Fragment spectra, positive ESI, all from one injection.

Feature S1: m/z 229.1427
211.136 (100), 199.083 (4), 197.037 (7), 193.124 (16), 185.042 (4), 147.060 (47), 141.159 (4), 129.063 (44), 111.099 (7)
Best ion formula, uncertain: C12H21O4+. This scan alone may not settle the call. tR 8.7 min.

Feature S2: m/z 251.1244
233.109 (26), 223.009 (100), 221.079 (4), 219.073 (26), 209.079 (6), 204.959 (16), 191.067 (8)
Ion formula C12H20NaO4+; adduct and structure open. Another ion of the same compound would help confirm this. Some main peaks are unassigned, so the spectrum may be mixed. tR 8.7 min.

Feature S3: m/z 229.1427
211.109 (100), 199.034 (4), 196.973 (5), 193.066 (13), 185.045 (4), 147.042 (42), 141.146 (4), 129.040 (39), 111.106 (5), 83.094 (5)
Best ion formula, uncertain: C12H21O4+. This scan alone may not settle the call. Some main peaks are unassigned, so the spectrum may be mixed. tR 8.7 min.

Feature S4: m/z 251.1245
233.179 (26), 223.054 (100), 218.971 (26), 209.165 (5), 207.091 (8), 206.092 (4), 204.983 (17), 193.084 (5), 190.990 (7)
Best ion formula, uncertain: C12H20NaO4+. Another ion of the same compound would help confirm this. Some main peaks are unassigned, so the spectrum may be mixed. tR 8.7 min.

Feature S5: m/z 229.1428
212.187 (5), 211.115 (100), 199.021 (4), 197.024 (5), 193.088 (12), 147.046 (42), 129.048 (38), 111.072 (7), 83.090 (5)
Best ion formula, uncertain: C12H21O4+. This scan alone may not settle the call. Some main peaks are unassigned, so the spectrum may be mixed. tR 8.7 min.

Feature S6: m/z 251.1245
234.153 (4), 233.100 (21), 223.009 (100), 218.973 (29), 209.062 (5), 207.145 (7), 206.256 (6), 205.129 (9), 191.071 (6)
Best ion formula, uncertain: C12H20NaO4+. Another ion of the same compound would help confirm this. Some main peaks are unassigned, so the spectrum may be mixed. tR 8.7 min.

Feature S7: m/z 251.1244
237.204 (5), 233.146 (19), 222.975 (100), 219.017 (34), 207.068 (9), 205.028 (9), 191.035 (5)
Best ion formula, uncertain: C12H20NaO4+. Another ion of the same compound would help confirm this. Some main peaks are unassigned, so the spectrum may be mixed. tR 9.0 min.

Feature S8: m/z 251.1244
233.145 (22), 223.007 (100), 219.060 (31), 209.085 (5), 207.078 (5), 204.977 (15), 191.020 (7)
Ion formula C12H20NaO4+; adduct and structure open. Another ion of the same compound would help confirm this. Some main peaks are unassigned, so the spectrum may be mixed. tR 9.0 min.

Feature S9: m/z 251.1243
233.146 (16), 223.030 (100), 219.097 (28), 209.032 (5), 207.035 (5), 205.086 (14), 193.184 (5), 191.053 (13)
Best ion formula, uncertain: C12H20NaO4+. Another ion of the same compound would help confirm this. Some main peaks are unassigned, so the spectrum may be mixed. tR 9.1 min.

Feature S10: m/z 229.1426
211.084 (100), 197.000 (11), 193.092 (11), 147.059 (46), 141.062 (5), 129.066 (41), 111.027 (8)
Ion formula C12H21O4+; adduct and structure open. This scan alone may not settle the call. Some main peaks are unassigned, so the spectrum may be mixed. tR 9.1 min.

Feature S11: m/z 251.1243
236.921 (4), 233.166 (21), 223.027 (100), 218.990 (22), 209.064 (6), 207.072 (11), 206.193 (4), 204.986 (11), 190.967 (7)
Best ion formula, uncertain: C12H20NaO4+. Another ion of the same compound would help confirm this. Some main peaks are unassigned, so the spectrum may be mixed. tR 9.1 min.

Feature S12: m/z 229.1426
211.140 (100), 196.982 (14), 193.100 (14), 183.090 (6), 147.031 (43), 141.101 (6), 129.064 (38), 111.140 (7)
Ion formula C12H21O4+; adduct and structure open. This scan alone may not settle the call. Some main peaks are unassigned, so the spectrum may be mixed. tR 9.1 min.

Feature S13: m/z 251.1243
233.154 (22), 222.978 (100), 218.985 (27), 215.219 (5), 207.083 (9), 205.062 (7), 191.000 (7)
Best ion formula, uncertain: C12H20NaO4+. Another ion of the same compound would help confirm this. Some main peaks are unassigned, so the spectrum may be mixed. tR 9.1 min.

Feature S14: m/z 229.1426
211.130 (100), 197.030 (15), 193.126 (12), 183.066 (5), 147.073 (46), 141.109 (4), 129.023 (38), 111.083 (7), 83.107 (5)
Best ion formula, uncertain: C12H21O4+. This scan alone may not settle the call. Some main peaks are unassigned, so the spectrum may be mixed. tR 9.1 min.

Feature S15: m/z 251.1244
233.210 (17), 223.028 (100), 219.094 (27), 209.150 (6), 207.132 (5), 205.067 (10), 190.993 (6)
Best ion formula, uncertain: C12H20NaO4+. Another ion of the same compound would help confirm this. Some main peaks are unassigned, so the spectrum may be mixed. tR 9.1 min.

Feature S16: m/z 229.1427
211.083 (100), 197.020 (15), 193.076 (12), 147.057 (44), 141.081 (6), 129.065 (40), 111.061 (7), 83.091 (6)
Ion formula C12H21O4+; adduct and structure open. This scan alone may not settle the call. Some main peaks are unassigned, so the spectrum may be mixed. tR 9.1 min.

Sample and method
Source: Homo sapiens
MS platform: LTQ Orbitrap Velos (Thermo Scientific)
Study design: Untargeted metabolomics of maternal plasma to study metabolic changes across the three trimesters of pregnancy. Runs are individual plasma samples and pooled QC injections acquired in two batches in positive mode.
Material: maternal plasma
Title: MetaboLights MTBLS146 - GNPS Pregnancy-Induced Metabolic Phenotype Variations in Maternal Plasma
